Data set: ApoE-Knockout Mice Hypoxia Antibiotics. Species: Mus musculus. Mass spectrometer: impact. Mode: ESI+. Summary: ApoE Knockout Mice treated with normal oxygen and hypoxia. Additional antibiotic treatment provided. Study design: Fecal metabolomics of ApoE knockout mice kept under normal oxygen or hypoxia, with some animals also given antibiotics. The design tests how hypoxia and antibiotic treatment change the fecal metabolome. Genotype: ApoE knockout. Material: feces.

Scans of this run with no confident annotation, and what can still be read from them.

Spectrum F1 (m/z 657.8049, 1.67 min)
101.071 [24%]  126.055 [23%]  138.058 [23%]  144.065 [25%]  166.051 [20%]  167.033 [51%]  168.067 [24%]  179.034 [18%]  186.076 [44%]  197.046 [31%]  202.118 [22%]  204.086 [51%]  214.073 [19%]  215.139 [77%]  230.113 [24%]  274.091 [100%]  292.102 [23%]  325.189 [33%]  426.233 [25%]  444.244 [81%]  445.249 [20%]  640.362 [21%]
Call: Fragments with one fitting formula: 144.065 C6H10NO3+, 101.071 C4H9N2O+.

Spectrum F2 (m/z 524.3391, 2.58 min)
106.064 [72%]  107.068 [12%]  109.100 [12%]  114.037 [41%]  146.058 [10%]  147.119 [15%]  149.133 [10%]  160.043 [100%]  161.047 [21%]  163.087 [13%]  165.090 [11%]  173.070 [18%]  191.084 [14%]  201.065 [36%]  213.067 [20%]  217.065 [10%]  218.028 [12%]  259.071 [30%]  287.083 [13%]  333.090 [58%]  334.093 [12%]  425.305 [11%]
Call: Tentative composition C29H50NO5S+. This scan alone may not settle the call. Estimated probability 0.77.
Peak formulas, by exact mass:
  106.064 C7H8N+
  109.100 C8H13+
  114.037 C5H8NS+
  149.133 C11H17+
  160.043 C6H10NO2S+
  165.090 C10H13O2+
  191.084 C15H11+
  217.065 C16H9O+
  218.028 C11H8NO2S+

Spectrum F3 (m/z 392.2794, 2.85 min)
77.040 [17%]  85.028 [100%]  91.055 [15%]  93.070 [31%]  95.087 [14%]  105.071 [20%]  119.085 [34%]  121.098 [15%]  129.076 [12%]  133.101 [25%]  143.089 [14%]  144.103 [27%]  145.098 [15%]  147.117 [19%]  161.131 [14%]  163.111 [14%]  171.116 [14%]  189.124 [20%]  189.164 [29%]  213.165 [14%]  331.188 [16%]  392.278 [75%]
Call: Tentatively the lipid CAR 16:4 (C23H37NO4, [M+H]+). Estimated probability 0.76.
Peak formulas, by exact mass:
  77.040 C6H5+
  85.028 C4H5O2+
  91.055 C7H7+
  93.070 C7H9+
  119.085 C9H11+
  133.101 C10H13+
  144.103 C7H14NO2+
  147.117 C11H15+
  161.131 C12H17+
  163.111 C11H15O+
  171.116 C13H15+
  189.164 C14H21+
  213.165 C16H21+
  392.278 C23H38NO4+ precursor

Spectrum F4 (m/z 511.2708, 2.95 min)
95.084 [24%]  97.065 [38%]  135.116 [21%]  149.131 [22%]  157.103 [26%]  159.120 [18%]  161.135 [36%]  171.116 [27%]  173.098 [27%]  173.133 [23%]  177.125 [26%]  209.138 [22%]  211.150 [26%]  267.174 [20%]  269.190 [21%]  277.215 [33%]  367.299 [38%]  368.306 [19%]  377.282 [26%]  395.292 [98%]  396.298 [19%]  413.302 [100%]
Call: Ion C27H43O7S+, likely [M+H]+ of C27H42O7S; structure open. Class: Steroids and steroid derivatives. Estimated probability 0.82.
Peak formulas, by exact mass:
  95.084 C7H11+
  97.065 C6H9O+
  135.116 C10H15+
  159.120 C9H19S+
  161.135 C9H21S+
  171.116 C13H15+
  173.133 C13H17+
  209.138 C9H21O5+
  211.150 C13H23S+
  267.174 C19H23O+
  269.190 C19H25O+
  277.215 C18H29O2+
  367.299 C26H39O+
  413.302 C27H41O3+ (loss of H2O4S)

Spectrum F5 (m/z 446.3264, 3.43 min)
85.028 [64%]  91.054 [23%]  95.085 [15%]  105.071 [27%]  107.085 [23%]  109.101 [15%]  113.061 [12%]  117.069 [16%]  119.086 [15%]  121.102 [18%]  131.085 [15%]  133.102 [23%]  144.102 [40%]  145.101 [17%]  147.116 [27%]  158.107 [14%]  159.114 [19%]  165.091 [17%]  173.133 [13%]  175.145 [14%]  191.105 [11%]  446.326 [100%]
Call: Tentative composition C27H44NO4+. Estimated probability 0.79.
Peak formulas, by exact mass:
  85.028 C4H5O2+
  91.054 C7H7+
  95.085 C7H11+
  105.071 C8H9+
  107.085 C8H11+
  109.101 C8H13+
  113.061 C6H9O2+
  117.069 C9H9+
  119.086 C9H11+
  121.102 C9H13+
  131.085 C10H11+
  133.102 C10H13+
  144.102 C7H14NO2+
  145.101 C11H13+
  147.116 C11H15+
  165.091 C10H13O2+
  173.133 C13H17+
  191.105 C12H15O2+
  446.326 C27H44NO4+ precursor

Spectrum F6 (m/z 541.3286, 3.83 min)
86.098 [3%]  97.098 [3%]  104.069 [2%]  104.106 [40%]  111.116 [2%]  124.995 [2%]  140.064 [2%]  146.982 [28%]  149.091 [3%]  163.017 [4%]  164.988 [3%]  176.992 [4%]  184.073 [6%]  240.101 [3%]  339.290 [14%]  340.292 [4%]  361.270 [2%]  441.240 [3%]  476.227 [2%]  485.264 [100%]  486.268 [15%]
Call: Mass differences fit C4H8 to 485.264. Fragments with one fitting formula: 104.106 C5H14NO+.

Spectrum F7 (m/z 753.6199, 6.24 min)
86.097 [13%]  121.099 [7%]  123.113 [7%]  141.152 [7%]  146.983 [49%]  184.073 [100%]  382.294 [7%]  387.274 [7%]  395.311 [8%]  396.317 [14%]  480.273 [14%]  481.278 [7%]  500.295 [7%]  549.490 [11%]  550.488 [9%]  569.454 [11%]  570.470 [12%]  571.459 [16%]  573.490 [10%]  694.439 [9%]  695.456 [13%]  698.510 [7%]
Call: Tentatively the lipid SM 39:2;O2 (C44H87N2O6P, [M+H-H2O]+). Estimated probability 0.56.
Peak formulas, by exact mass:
  86.097 C5H12N+
  146.983 C4H4O4P+
  184.073 C5H15NO4P+
  387.274 C20H40N2O3P+
  571.459 C32H64N2O4P+

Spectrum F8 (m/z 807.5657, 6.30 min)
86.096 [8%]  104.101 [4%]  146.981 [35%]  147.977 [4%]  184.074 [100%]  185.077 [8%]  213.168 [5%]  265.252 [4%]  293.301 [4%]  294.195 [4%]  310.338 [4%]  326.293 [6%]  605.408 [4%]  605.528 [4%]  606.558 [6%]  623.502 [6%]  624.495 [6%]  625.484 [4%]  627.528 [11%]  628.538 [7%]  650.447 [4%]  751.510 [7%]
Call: Tentative composition C45H80N2O8P+. Class: Glycerophospholipids. Estimated probability 0.76.
Peak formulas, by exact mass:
  86.096 C5H12N+

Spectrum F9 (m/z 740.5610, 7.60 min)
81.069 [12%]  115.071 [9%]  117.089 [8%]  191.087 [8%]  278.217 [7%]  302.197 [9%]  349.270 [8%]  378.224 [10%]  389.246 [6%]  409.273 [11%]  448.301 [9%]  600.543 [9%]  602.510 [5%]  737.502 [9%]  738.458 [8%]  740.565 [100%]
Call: Tentative composition C42H79NO7P+. This scan alone may not settle the call.

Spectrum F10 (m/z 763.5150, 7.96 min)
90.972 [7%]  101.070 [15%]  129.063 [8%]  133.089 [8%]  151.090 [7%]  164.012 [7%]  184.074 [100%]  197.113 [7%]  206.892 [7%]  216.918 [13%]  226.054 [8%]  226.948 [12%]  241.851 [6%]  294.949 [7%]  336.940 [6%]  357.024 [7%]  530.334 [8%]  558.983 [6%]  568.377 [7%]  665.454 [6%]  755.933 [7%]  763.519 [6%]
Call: Tentatively the lipid PS 33:2 (C39H72NO10P, [M+NH4]+). This scan alone may not settle the call. Estimated probability 0.67.
Peak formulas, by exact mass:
  101.070 C4H9N2O+
  184.074 C5H15NO4P+
  197.113 C6H17N2O5+
  763.519 C39H76N2O10P+ precursor
